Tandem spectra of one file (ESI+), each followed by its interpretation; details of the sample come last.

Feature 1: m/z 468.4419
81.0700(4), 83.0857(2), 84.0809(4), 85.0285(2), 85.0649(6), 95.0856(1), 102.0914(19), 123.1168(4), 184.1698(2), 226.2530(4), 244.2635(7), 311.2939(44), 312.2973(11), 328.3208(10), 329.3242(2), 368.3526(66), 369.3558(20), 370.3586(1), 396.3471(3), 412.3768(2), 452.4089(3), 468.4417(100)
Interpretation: [M+H]+ of C29H57NO3; a weak lead is CCCCCCCCCCCCCCCCCC(=O)OCCN1C(C)(C)CC(O)CC1(C)C or something close to it. Class: Fatty Acyls. tR 8.3 min.
Candidates for C29H57NO3 [M+H]+, with the chance of each: CCCCCCCCCCCCCCCCCC(=O)OCCN1C(C)(C)CC(O)CC1(C)C, p=0.61 | not listed, p=0.39
Peak formulas, by exact mass: 81.0700 C6H9+ | 84.0809 C5H10N+ | 85.0649 C5H9O+ | 102.0914 C5H12NO+ | 226.2530 C15H32N+ | 244.2635 C15H34NO+ | 311.2939 C20H39O2+ | 328.3208 C20H42NO2+ | 368.3526 C23H46NO2+ | 396.3471 C24H46NO3+ | 468.4417 precursor

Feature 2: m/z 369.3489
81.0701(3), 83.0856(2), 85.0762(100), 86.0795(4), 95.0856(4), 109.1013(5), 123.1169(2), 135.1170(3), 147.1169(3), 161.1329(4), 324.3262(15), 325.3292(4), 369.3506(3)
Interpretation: Ion formula probably C27H45+. Some main peaks are unassigned, so the spectrum may be mixed. tR 8.3 min.

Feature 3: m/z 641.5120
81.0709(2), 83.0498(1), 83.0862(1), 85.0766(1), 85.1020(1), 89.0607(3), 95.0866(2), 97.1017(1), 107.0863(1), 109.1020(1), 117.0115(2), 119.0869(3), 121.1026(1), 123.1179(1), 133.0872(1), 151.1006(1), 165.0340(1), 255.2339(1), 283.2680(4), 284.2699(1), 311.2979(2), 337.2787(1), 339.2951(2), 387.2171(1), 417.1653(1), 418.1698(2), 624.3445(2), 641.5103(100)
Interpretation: Fragments with one fitting formula: 109.1020 C8H13+, 107.0863 C8H11+, 97.1017 C7H13+, 85.1020 C6H13+, 85.0766 C4H9N2+, 83.0862 C6H11+, 83.0498 C5H7O+. tR 8.3 min.

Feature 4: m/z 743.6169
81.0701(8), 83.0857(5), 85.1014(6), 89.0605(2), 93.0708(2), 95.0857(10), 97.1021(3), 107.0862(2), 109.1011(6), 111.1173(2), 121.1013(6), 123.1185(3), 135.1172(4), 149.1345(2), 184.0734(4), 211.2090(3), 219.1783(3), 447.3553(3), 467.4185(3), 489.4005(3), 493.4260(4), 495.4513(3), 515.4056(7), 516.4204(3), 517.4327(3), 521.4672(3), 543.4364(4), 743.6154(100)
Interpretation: Fragments with one fitting formula: 111.1173 C8H15+, 109.1011 C8H13+, 107.0862 C8H11+, 97.1021 C7H13+, 95.0857 C7H11+, 89.0605 C4H9O2+, 85.1014 C6H13+, 83.0857 C6H11+, 81.0701 C6H9+. Often a marker: 89.0605 (polyethylene glycol unit); isomers are possible. Tentative formulas, best first: C42H83N2O8+ (83% of fragment height). tR 8.3 min.

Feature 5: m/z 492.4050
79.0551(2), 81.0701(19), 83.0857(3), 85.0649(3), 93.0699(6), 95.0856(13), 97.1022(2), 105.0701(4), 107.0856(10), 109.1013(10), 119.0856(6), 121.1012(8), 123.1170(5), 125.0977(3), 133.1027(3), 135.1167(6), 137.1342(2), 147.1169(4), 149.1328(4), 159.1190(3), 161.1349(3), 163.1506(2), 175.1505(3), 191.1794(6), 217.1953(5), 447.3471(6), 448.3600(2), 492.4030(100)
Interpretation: Ion C30H54NO4+, likely [M+NH4]+ of C30H50O4; structure open. Class: Prenol lipids. tR 8.3 min.
Candidates for C30H50O4 [M+NH4]+, with the chance of each: eichlerianic acid, C=C(C)C1CCC2(C)C(CCC3C(C4(C)CCC(C(C)(C)O)O4)CCC32C)C1(C)CCC(=O)O, p=0.34 | CC(C)=CCCC(C)=CCCC(C)=CCCC=C(C)CC=CC1(C)CCC(C(C)(C)OO)OO1, p=0.05 | C=C(C)C(=O)CCC(C)(O)C1CCC2(C)C1C(O)CC1C3(C)CCC(O)C(C)(C)C3CCC12C, p=0.05 | not listed, p=0.56
Peak formulas, by exact mass: 79.0551 C6H7+ | 81.0701 C6H9+ | 83.0857 C6H11+ | 85.0649 C5H9O+ | 93.0699 C7H9+ | 95.0856 C7H11+ | 97.1022 C7H13+ | 105.0701 C8H9+ | 107.0856 C8H11+ | 109.1013 C8H13+ | 119.0856 C9H11+ | 147.1169 C11H15+ | 149.1328 C11H17+ | 191.1794 C14H23+ | 217.1953 C16H25+ | 447.3471 C28H47O4+ | 492.4030 precursor

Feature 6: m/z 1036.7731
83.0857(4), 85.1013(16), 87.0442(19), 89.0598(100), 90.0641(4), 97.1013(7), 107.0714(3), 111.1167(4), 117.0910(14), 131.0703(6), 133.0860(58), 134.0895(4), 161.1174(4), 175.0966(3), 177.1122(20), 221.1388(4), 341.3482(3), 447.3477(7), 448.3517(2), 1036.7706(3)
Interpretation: Ion C52H110NO18+, likely [M+NH4]+ of C52H106O18; structure open. tR 8.3 min.
Candidates for C52H106O18 [M+NH4]+, with the chance of each: CCCCCCCCCCCCCCCCCCOCCOCCOCCOCCOCCOCCOCCOCCOCCOCCOCCOCCOCCOCCOCCOCCOCCO, p=0.48 | not listed, p=0.52
Peak formulas, by exact mass: 85.1013 C6H13+ | 87.0442 C4H7O2+ | 89.0598 C4H9O2+ | 97.1013 C7H13+ | 111.1167 C8H15+ | 117.0910 C6H13O2+ | 131.0703 C6H11O3+ | 133.0860 C6H13O3+ | 177.1122 C8H17O4+ | 447.3477 C28H47O4+ | 1036.7706 precursor

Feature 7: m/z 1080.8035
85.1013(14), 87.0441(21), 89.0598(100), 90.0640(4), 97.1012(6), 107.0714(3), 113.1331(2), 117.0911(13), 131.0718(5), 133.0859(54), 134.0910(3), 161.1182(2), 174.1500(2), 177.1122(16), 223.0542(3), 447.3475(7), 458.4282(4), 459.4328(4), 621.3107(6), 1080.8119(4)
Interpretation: Ion C54H114NO19+, likely [M+NH4]+ of C54H110O19; structure open. Class: Organooxygen compounds. tR 8.3 min.
Candidates for C54H110O19 [M+NH4]+, with the chance of each: CCCCCCCCCCCCCCCCCCOCCOCCOCCOCCOCCOCCOCCOCCOCCOCCOCCOCCOCCOCCOCCOCCOCCOCCO, p=0.48 | not listed, p=0.52
Peak formulas, by exact mass: 85.1013 C6H13+ | 87.0441 C4H7O2+ | 89.0598 C4H9O2+ | 97.1012 C7H13+ | 117.0911 C6H13O2+ | 133.0859 C6H13O3+ | 177.1122 C8H17O4+ | 447.3475 C28H47O4+

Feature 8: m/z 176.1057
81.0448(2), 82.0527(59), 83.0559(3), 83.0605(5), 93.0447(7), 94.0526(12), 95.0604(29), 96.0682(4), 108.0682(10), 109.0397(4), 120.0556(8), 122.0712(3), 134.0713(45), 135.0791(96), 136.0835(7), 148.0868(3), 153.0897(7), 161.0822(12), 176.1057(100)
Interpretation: Fragments with one fitting formula: 134.0713 C7H8N3+, 120.0556 C6H6N3+. tR 8.4 min.

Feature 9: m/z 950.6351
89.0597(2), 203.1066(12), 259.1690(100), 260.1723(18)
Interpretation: Ion formula probably C56H88NO11+. tR 8.4 min.
Peak formulas, by exact mass: 203.1066 C13H15O2+ | 259.1690 C17H23O2+

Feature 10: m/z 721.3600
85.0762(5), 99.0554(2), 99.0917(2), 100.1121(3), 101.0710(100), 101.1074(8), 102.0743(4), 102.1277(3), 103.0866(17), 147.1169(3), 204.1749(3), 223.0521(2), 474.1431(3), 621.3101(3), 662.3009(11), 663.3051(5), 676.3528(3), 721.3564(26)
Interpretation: Fragments with one fitting formula: 103.0866 C4H11N2O+, 101.1074 C5H13N2+, 101.0710 C4H9N2O+. Tentative formulas, best first: C29H57N2O18+ (90% of fragment height). tR 8.4 min.

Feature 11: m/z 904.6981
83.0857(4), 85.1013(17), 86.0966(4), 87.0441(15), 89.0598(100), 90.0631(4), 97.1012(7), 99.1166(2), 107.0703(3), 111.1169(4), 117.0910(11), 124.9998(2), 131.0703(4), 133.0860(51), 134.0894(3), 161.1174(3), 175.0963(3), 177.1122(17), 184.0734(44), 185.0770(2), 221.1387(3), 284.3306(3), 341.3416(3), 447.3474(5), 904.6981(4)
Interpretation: Fragments with one fitting formula: 97.1012 C7H13+, 89.0598 C4H9O2+, 87.0441 C4H7O2+, 85.1013 C6H13+. Often a marker: 89.0598 (polyethylene glycol unit); isomers are possible. tR 8.4 min.

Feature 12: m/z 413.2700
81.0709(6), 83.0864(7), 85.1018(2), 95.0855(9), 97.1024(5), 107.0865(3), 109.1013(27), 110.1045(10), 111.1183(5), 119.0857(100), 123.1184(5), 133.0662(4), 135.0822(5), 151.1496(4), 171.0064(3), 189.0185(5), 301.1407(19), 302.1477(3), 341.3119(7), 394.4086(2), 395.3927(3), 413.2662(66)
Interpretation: Fragments with one fitting formula: 119.0857 C9H11+, 109.1013 C8H13+, 95.0855 C7H11+, 83.0864 C6H11+. tR 8.4 min.

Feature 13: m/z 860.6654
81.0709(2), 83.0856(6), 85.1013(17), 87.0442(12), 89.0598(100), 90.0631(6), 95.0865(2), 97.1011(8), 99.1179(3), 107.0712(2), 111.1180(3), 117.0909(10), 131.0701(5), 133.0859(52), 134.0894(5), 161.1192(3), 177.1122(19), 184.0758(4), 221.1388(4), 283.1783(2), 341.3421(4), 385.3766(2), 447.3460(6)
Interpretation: [M+NH4]+ of C44H90O14; a weak lead is CCCCCCCCCCCCCCCCCCOCCOCCOCCOCCOCCOCCOCCOCCOCCOCCOCCOCCOCCO or something close to it. Class: Organooxygen compounds. tR 8.4 min.
Candidates for C44H90O14 [M+NH4]+, with the chance of each: CCCCCCCCCCCCCCCCCCOCCOCCOCCOCCOCCOCCOCCOCCOCCOCCOCCOCCOCCO, p=0.59 | not listed, p=0.41
Peak formulas, by exact mass: 83.0856 C6H11+ | 85.1013 C6H13+ | 87.0442 C4H7O2+ | 89.0598 C4H9O2+ | 97.1011 C7H13+ | 117.0909 C6H13O2+ | 131.0701 C6H11O3+ | 133.0859 C6H13O3+ | 177.1122 C8H17O4+ | 184.0758 C12H10NO+ | 341.3421 C22H45O2+ | 447.3460 C28H47O4+

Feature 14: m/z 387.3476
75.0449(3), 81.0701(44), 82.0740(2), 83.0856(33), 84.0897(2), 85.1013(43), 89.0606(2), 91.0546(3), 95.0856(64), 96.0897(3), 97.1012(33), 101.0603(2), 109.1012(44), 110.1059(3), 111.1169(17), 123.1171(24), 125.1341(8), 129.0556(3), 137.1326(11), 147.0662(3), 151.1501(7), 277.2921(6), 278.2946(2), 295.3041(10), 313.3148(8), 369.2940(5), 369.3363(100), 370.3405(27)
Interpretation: Tentatively the lipid MG 20:0 (C23H46O4, [M+H]+). tR 8.4 min.
Peak formulas, by exact mass: 81.0701 C6H9+ | 83.0856 C6H11+ | 85.1013 C6H13+ | 95.0856 C7H11+ | 97.1012 C7H13+ | 109.1012 C8H13+ | 111.1169 C8H15+ | 137.1326 C10H17+ | 369.3363 C23H45O3+

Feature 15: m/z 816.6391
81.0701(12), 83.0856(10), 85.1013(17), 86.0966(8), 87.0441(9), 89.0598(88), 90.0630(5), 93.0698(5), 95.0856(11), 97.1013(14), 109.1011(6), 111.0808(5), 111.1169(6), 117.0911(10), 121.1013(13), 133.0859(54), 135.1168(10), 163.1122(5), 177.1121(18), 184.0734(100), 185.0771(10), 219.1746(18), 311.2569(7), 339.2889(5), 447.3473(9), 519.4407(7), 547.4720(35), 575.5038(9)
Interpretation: Fragments with one fitting formula: 163.1122 C11H15O+, 111.1169 C8H15+, 111.0808 C7H11O+, 109.1011 C8H13+, 97.1013 C7H13+, 95.0856 C7H11+, 89.0598 C4H9O2+, 87.0441 C4H7O2+, 86.0966 C5H12N+, 85.1013 C6H13+, 83.0856 C6H11+, 81.0701 C6H9+. Often a marker: 89.0598 (polyethylene glycol unit); isomers are possible. tR 8.5 min.

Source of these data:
The study covers: Homo sapiens, Propionibacterium acnes
Mass spectrometer: Q Exactive
Study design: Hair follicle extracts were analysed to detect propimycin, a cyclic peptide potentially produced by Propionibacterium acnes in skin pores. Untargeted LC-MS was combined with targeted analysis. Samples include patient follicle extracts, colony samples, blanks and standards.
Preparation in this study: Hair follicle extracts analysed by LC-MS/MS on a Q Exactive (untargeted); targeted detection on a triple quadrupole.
Material: hair follicle extract
Dataset: hair follicles propimycin detection
Keywords: skin, hair follicles, antibiotics, propimycin, cyclic peptide
